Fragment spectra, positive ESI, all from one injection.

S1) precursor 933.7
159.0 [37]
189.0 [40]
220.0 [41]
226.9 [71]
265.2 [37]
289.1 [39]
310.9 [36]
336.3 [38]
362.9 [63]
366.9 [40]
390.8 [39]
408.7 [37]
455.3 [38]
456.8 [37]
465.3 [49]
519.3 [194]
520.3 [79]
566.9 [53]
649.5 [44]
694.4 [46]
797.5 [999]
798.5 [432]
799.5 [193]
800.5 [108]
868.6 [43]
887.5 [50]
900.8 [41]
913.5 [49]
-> Tentative composition C58H102KO6+. This ion alone may not settle the call. tR 10.8 min.

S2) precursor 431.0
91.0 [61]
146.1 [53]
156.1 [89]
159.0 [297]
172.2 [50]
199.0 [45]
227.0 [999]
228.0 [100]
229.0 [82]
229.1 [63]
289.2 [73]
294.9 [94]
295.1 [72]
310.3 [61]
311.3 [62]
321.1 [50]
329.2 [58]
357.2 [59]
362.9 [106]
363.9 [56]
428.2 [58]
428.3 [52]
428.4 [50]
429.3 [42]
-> Reads as inorganic or metal-containing ion. This scan alone may not settle the call. tR 11.8 min.

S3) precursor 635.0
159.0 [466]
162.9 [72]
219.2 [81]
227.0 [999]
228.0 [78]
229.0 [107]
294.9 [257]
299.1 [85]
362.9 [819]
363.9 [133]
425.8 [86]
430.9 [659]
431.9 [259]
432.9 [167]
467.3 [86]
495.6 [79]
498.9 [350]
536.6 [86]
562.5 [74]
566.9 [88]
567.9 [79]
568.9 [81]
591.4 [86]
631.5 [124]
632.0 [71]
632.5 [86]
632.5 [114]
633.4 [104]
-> Reads as inorganic or metal-containing ion. tR 11.8 min.

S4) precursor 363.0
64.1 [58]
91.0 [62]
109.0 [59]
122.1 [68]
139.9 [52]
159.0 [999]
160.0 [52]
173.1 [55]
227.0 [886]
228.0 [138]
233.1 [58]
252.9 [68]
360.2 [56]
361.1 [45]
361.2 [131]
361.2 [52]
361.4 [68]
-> Reads as inorganic or metal-containing ion. tR 12.0 min.

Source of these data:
Sample origin: Cyanobacteria
Mass spectrometer: maXis
Preparation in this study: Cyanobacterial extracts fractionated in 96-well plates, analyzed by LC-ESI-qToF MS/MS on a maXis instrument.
Method: LC-ESI-qToF MS/MS, maXis
Title: Cyanobacteria
Repository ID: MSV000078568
